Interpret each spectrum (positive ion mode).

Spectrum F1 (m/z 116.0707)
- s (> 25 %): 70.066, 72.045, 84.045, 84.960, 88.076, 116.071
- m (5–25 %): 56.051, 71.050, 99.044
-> Likely formula C5H9NO2 ([M+H]+, ion C5H10NO2+). Retention time: 1691 s. Energy setting: 30.
Peak formulas, by exact mass: 56.051 C3H6N+ loss of C2H4O2 | 70.066 C4H8N+ loss of CH2O2 | 71.050 C4H7O+ loss of CH3NO | 72.045 C3H6NO+ loss of C2H4O | 84.045 C4H6NO+ loss of CH4O | 88.076 C4H10NO+ loss of CO | 99.044 C5H7O2+ loss of NH3 | 116.071 C5H10NO2+ (precursor)

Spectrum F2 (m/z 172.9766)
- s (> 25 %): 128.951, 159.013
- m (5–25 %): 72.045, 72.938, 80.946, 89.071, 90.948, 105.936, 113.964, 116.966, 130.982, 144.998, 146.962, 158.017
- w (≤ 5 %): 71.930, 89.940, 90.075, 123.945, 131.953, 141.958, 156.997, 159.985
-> Reads as inorganic or metal-containing ion. Retention time: 1691 s. Energy setting: 30.

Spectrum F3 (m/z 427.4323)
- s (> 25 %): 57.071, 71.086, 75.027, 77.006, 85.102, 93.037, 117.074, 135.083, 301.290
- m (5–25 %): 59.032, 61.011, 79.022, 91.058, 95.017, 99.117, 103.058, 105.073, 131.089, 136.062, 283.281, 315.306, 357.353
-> By mass alone: 136.062 C5H6N5+, 99.117 C7H15+, 85.102 C6H13+, 71.086 C5H11+. Formula: undetermined. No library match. Retention time: 1693 s. Energy setting: 30.

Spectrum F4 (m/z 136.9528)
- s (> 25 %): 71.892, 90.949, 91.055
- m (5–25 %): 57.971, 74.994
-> Reads as inorganic or metal-containing ion. This scan alone may not settle the call. Retention time: 1693 s. Energy setting: 30.

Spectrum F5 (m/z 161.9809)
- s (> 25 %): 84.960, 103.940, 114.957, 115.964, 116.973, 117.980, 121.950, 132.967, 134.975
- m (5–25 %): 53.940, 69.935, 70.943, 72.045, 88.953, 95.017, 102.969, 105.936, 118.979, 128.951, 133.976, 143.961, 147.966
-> Reads as inorganic or metal-containing ion. Retention time: 1693 s. Energy setting: 30.

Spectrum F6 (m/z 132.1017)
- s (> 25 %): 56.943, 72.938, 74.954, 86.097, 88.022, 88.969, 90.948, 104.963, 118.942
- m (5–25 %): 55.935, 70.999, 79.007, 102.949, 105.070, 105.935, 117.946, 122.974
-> Composition C6H14NO2+; not identified further. Much of the strong signal is not assigned to this ion. Retention time: 1694 s. Energy setting: 30.

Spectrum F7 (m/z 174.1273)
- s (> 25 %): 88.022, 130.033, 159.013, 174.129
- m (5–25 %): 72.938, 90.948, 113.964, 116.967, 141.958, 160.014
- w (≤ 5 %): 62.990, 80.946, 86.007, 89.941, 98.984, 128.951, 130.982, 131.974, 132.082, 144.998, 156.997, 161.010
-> Best ion formula, uncertain: C12H16N+. This spectrum alone may not be enough to confirm it. Much of the strong signal is not assigned to this ion. The spectrum may be mixed. Retention time: 1694 s. Energy setting: 30.

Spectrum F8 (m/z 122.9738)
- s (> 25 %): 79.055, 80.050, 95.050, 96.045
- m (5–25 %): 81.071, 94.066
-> Formula: undetermined. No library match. Retention time: 1694 s. Energy setting: 30.

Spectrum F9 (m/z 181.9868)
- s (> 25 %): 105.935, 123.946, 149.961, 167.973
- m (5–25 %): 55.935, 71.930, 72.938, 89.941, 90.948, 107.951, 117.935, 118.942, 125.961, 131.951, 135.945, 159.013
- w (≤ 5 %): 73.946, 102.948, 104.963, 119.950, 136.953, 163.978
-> Reads as inorganic or metal-containing ion. Retention time: 1695 s. Energy setting: 30.

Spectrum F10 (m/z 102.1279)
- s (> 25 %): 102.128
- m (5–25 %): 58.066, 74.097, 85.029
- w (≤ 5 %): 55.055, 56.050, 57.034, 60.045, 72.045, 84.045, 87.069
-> Likely formula C6H15N ([M+H]+, ion C6H16N+). Retention time: 1696 s. Energy setting: 30.

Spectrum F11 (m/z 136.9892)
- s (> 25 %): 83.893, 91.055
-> Reads as inorganic or metal-containing ion. This scan alone may not settle the call. Retention time: 1696 s. Energy setting: 30.

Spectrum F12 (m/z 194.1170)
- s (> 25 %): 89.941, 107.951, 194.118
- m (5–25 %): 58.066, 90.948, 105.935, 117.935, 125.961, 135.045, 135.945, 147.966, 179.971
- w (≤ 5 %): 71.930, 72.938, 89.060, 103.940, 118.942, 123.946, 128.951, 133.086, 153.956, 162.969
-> Best ion formula, uncertain: C11H16NO2+. Much of the strong signal is not assigned to this ion. The spectrum may be mixed. Retention time: 1696 s. Energy setting: 30.

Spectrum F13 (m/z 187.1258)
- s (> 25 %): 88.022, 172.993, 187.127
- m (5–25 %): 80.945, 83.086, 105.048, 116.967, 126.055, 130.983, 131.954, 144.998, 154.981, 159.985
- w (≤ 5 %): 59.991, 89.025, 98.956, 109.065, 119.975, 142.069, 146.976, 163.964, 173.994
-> Likely formula C9H18N2S ([M+H]+, ion C9H19N2S+). Retention time: 1696 s. Energy setting: 30.
Possible structures for C9H18N2S [M+H]+ (probability): 0.53 3-cyclohexyl-1,1-dimethylthiourea, CN(C)C(=S)NC1CCCCC1 | 0.47 something else
Peak formulas, by exact mass: 83.086 C6H11+ loss of C3H8N2S | 88.022 C3H6NS+ loss of C6H13N | 105.048 C3H9N2S+ loss of C6H10 | 142.069 C7H12NS+ loss of C2H7N | 187.127 C9H19N2S+ (precursor)

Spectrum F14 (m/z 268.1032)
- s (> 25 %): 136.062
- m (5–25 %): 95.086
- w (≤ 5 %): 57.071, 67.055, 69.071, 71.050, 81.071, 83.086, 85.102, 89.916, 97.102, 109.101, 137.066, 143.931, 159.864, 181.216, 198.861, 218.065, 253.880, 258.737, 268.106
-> Tentatively Adenosine, Nc1ncnc2c1ncn2C1OC(CO)C(O)C1O (C10H13N5O4, [M+H]+). Likely class: Purine nucleosides. Retention time: 1696 s. Energy setting: 30.
Possible structures for C10H13N5O4 [M+H]+ (probability): 0.54 Adenosine, Nc1ncnc2c1ncn2C1OC(CO)C(O)C1O | 0.46 something else
Peak formulas, by exact mass: 95.086 C7H11+ loss of C3H3N5O4 | 136.062 C5H6N5+ loss of C5H8O4 | 268.106 C10H14N5O4+ (precursor)

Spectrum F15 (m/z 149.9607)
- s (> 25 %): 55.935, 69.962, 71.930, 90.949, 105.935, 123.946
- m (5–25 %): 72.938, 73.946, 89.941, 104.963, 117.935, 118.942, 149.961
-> Reads as inorganic or metal-containing ion. Retention time: 1697 s. Energy setting: 30.

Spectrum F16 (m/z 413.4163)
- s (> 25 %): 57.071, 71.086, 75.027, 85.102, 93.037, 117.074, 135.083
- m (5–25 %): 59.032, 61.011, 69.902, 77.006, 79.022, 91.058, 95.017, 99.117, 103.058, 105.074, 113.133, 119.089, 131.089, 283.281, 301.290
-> By mass alone: 113.133 C8H17+, 99.117 C7H15+, 85.102 C6H13+, 71.086 C5H11+. Formula: undetermined. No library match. Retention time: 1697 s. Energy setting: 30.

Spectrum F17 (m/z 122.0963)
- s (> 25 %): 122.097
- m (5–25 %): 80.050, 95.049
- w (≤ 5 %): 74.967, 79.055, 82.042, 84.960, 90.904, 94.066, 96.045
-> Best ion formula, uncertain: C8H12N+. Retention time: 1697 s. Energy setting: 30.

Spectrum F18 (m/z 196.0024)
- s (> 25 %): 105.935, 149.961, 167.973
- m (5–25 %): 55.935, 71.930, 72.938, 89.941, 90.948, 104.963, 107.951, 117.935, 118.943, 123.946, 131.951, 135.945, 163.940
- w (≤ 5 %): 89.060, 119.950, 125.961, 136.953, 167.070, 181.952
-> Reads as inorganic or metal-containing ion. Retention time: 1698 s. Energy setting: 30.

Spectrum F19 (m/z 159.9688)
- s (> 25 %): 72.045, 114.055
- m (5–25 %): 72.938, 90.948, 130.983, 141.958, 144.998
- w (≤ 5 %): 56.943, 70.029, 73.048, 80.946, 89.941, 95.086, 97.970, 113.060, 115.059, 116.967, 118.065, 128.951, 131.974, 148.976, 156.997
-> Reads as inorganic or metal-containing ion. This scan alone may not settle the call. Retention time: 1700 s. Energy setting: 30.

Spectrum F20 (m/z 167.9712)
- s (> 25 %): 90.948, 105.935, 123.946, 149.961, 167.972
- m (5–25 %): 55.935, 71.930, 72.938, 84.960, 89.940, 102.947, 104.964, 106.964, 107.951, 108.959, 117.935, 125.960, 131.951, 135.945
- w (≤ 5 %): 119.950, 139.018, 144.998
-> Reads as inorganic or metal-containing ion. Retention time: 1700 s. Energy setting: 30.

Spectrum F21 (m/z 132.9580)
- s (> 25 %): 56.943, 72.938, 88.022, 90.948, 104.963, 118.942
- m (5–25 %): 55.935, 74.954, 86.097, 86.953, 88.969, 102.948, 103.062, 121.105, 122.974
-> Reads as inorganic or metal-containing ion. The spectrum may be mixed. Retention time: 1702 s. Energy setting: 30.

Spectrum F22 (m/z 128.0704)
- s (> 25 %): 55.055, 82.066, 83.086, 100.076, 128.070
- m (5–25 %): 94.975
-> Likely formula C6H9NO2 ([M+H]+, ion C6H10NO2+). Retention time: 1702 s. Energy setting: 30.
Possible structures (probability): 0.06 N-[(2S)-1-oxopent-4-en-2-yl]formamide, C=CCC(C=O)NC=O as [M+H]+ | 0.04 O=C(O)C1CCC(O)CN1 as [M+H-H2O]+ | 0.03 4-amino-2,3-dimethyl-2H-furan-5-one, CC1=C(N)C(=O)OC1C as [M+H]+ | 0.03 1-cyanobutan-2-yl formate, CCC(CC#N)OC=O as [M+H]+ | 0.84 something else
Peak formulas, by exact mass: 55.055 C4H7+ loss of C2H3NO2 | 82.066 C5H8N+ loss of CH2O2 | 100.076 C5H10NO+ loss of CO | 128.070 C6H10NO2+ (precursor)

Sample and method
Species: Homo sapiens
Mass spectrometer: Agilent 6545 QTOF
Sample metadata: strain: MDA-MB-231; extract: 80% methanol; genotype: KDM2B knockdown (shKDM2B); material: breast cancer cells; chromatography: Reversed phase; Agilent InfityLab Poroshell 120 SB-C18 (100 x 2.1mm, 2.7um)
Title: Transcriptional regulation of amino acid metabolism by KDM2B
